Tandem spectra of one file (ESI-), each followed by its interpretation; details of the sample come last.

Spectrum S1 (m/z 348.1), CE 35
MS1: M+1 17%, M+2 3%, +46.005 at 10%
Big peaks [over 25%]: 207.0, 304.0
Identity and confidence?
Tentatively Ampicillin, CC1(C)SC2C(NC(=O)C(N)c3ccccc3)C(=O)N2C1C(=O)O or a related isomer (C16H19N3O4S, [M-H]-). A better scan would help confirm this. Eluted at 2138 s.
Chance of each structure for C16H19N3O4S [M-H]-: Ampicillin, CC1(C)SC2C(NC(=O)C(N)c3ccccc3)C(=O)N2C1C(=O)O 0.56 | CC1(C)SC2CN(NC(=O)Cc3ccccc3)C(=O)N2C1C(=O)O 0.03 | CC1(C(=O)O)CSC2C(NC(=O)C(N)c3ccccc3)C(=O)N2C1 0.03 | something else 0.38

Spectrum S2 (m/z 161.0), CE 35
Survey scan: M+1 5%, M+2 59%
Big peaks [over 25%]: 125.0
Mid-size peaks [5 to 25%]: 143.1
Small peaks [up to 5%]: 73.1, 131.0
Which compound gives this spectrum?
Tentative composition C6H3Cl2O-. A better scan would help confirm this. Eluted at 2132 s.

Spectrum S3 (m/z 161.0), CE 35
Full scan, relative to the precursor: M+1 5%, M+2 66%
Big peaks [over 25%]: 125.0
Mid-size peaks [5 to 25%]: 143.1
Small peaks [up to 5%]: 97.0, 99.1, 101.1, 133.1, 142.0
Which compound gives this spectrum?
Tentative composition C6H3Cl2O-. A better scan would help confirm this. Eluted at 2136 s.

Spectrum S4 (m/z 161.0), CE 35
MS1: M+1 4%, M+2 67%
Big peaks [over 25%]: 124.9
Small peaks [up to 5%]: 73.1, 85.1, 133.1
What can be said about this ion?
Tentative composition C6H3Cl2O-. Possibly formed in the source. Eluted at 2114 s.

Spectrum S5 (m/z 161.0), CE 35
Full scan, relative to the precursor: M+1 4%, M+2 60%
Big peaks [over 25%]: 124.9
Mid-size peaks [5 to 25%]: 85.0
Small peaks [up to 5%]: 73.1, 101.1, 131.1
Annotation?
Tentative composition C6H3Cl2O-. A better scan would help confirm this. Eluted at 2144 s.

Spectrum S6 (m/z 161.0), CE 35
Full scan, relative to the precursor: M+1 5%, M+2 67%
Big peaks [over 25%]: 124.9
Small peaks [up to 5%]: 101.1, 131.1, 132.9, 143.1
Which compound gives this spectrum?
Tentative composition C6H3Cl2O-. Possibly formed in the source. Eluted at 2123 s.

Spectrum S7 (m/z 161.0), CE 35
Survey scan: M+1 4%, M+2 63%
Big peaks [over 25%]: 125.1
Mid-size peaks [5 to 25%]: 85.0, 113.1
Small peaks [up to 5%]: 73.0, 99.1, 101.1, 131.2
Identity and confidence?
Tentative composition C6H3Cl2O-. A better scan would help confirm this. Eluted at 2137 s.

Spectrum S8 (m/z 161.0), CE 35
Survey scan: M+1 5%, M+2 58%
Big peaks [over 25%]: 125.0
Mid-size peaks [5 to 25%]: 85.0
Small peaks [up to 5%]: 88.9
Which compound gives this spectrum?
Tentative composition C6H3Cl2O-. Possibly formed in the source. Eluted at 2125 s.

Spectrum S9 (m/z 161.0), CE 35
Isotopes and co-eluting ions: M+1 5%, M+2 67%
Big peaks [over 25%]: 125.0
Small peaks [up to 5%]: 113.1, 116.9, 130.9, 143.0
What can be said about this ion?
Tentative composition C6H3Cl2O-. A better scan would help confirm this. Eluted at 2159 s.

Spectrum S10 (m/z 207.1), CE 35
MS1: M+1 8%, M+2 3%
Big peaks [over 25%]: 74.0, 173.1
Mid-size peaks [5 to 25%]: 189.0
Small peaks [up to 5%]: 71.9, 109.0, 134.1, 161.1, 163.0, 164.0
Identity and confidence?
Tentative composition C10H11N2OS-. Possibly formed in the source. Eluted at 2154 s.

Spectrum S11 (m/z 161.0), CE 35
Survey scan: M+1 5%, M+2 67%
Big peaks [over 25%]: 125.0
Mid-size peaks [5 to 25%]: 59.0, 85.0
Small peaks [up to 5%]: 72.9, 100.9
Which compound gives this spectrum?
Tentative composition C6H3Cl2O-. A better scan would help confirm this. Eluted at 2152 s.

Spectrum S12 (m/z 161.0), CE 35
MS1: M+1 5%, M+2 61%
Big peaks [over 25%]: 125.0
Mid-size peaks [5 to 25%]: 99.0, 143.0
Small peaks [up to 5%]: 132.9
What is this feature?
Tentative composition C6H3Cl2O-. A better scan would help confirm this. Eluted at 2139 s.

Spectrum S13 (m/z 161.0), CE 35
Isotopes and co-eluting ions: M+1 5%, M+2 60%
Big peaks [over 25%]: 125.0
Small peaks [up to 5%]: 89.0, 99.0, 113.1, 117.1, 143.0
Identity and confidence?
Tentative composition C6H3Cl2O-. A better scan would help confirm this. Eluted at 2141 s.

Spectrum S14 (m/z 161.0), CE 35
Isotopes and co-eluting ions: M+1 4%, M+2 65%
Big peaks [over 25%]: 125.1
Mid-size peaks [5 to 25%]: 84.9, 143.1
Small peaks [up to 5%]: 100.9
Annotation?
Tentative composition C6H3Cl2O-. A better scan would help confirm this. Eluted at 2157 s.

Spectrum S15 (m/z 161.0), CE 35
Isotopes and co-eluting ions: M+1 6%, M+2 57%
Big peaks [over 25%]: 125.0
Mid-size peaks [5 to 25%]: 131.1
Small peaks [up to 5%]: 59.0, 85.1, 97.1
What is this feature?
Tentative composition C6H3Cl2O-. Possibly formed in the source. Eluted at 2121 s.

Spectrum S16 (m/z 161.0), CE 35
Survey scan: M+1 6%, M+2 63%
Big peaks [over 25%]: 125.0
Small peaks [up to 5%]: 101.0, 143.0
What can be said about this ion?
Tentative composition C6H3Cl2O-. A better scan would help confirm this. Eluted at 2150 s.

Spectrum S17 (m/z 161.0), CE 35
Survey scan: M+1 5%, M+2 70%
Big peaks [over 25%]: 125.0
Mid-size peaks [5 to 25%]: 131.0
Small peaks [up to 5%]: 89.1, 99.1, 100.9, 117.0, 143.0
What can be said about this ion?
Tentative composition C6H3Cl2O-. A better scan would help confirm this. Eluted at 2129 s.

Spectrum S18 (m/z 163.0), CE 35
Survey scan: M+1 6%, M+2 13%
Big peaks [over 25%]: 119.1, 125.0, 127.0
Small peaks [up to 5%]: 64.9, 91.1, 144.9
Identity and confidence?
Tentative composition C6H3Cl2O-. What was isolated is the M+2 isotope of that ion. Eluted at 2157 s.

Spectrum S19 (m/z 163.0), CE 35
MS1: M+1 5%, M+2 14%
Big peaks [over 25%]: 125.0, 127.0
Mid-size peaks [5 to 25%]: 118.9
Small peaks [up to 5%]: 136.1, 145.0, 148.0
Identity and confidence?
Likely inorganic or metal-containing ion. Eluted at 2146 s.

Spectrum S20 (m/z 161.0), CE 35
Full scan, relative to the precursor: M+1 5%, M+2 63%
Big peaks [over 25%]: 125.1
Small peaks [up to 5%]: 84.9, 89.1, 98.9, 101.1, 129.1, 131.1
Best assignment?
Tentative composition C6H3Cl2O-. A better scan would help confirm this. Eluted at 2130 s.

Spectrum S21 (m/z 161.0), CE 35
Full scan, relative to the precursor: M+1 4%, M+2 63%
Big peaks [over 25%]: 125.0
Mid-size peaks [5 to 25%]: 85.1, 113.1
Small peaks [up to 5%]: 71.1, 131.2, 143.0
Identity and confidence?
Tentative composition C6H3Cl2O-. Possibly formed in the source. Eluted at 2118 s.

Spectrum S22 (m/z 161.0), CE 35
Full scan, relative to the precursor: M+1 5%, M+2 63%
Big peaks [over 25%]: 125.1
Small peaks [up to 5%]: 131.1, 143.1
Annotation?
Tentative composition C6H3Cl2O-. A better scan would help confirm this. Eluted at 2153 s.

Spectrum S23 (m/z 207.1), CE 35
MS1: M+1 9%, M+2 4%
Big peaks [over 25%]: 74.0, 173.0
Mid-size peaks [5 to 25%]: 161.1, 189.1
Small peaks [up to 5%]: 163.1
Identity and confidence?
Tentative composition C10H11N2OS-. Possibly formed in the source. Eluted at 2152 s.

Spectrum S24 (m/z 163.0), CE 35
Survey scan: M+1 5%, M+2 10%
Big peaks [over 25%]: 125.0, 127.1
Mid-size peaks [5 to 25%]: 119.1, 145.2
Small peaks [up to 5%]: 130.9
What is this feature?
Tentative composition C6H3Cl2O-. What was isolated is the M+2 isotope of that ion. Eluted at 2127 s.

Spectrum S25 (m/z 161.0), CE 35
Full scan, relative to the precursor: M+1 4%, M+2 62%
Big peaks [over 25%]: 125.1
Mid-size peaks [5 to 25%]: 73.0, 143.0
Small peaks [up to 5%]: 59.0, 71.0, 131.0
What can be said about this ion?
Tentative composition C6H3Cl2O-. A better scan would help confirm this. Eluted at 2143 s.

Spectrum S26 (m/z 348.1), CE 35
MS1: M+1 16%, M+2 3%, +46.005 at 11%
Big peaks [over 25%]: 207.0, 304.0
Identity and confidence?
Tentatively Ampicillin, CC1(C)SC2C(NC(=O)C(N)c3ccccc3)C(=O)N2C1C(=O)O or a related isomer (C16H19N3O4S, [M-H]-). A better scan would help confirm this. Eluted at 2160 s.
Chance of each structure for C16H19N3O4S [M-H]-: Ampicillin, CC1(C)SC2C(NC(=O)C(N)c3ccccc3)C(=O)N2C1C(=O)O 0.56 | CC1(C)SC2CN(NC(=O)Cc3ccccc3)C(=O)N2C1C(=O)O 0.06 | Penicillin T, CC1(C)SC2C(NC(=O)Cc3ccc(N)cc3)C(=O)N2C1C(=O)O 0.06 | cephradine, CC1=C(C(=O)O)N2C(=O)C(NC(=O)C(N)C3=CCC=CC3)C2SC1 0.04 | something else 0.28

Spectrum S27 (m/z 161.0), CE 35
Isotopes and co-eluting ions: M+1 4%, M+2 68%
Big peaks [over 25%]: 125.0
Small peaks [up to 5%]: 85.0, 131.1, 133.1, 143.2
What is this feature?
Tentative composition C6H3Cl2O-. A better scan would help confirm this. Eluted at 2127 s.

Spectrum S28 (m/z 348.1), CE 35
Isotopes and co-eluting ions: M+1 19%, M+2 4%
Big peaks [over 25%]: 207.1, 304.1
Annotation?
Tentatively Ampicillin, CC1(C)SC2C(NC(=O)C(N)c3ccccc3)C(=O)N2C1C(=O)O or a related isomer (C16H19N3O4S, [M-H]-). Eluted at 2151 s.
Chance of each structure for C16H19N3O4S [M-H]-: Ampicillin, CC1(C)SC2C(NC(=O)C(N)c3ccccc3)C(=O)N2C1C(=O)O 0.60 | CC1(C)SC2CN(NC(=O)Cc3ccccc3)C(=O)N2C1C(=O)O 0.07 | Penicillin T, CC1(C)SC2C(NC(=O)Cc3ccc(N)cc3)C(=O)N2C1C(=O)O 0.07 | cephradine, CC1=C(C(=O)O)N2C(=O)C(NC(=O)C(N)C3=CCC=CC3)C2SC1 0.05 | something else 0.21

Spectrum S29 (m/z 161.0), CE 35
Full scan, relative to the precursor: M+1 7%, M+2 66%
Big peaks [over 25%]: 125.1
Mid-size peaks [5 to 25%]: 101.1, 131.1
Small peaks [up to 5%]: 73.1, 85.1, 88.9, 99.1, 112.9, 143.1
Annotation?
Tentative composition C6H3Cl2O-. A better scan would help confirm this. Eluted at 2134 s.

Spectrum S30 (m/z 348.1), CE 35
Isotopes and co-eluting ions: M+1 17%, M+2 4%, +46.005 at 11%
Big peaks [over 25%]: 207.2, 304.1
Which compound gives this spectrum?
Tentative composition C16H18N3O4S-. A better scan would help confirm this. Eluted at 2137 s.

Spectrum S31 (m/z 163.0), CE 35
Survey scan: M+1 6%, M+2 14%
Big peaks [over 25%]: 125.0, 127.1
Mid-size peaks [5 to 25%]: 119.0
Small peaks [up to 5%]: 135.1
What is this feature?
Tentative composition C6H3Cl2O-. What was isolated is the M+2 isotope of that ion. Eluted at 2148 s.

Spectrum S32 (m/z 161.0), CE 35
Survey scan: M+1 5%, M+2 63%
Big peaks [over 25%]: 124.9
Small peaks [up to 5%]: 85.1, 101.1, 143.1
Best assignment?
Tentative composition C6H3Cl2O-. A better scan would help confirm this. Eluted at 2148 s.

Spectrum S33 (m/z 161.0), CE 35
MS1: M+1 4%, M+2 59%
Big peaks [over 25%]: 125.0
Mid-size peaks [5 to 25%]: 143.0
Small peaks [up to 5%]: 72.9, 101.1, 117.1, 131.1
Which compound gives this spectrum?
Tentative composition C6H3Cl2O-. Possibly formed in the source. Eluted at 2120 s.

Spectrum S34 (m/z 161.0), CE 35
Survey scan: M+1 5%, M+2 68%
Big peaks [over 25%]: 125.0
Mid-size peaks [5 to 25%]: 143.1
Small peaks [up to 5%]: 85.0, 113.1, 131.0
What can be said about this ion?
Tentative composition C6H3Cl2O-. A better scan would help confirm this. Eluted at 2146 s.

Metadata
Listed for the study as a whole: Jatropha curcas, blank sample
Instrument: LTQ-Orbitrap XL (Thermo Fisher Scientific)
Run details: dev stage: stage 1 (female flower-buds); isolate: KDRI2022_SE15_JC0001; tissue: fruit; organism: Jatropha curcas
Project: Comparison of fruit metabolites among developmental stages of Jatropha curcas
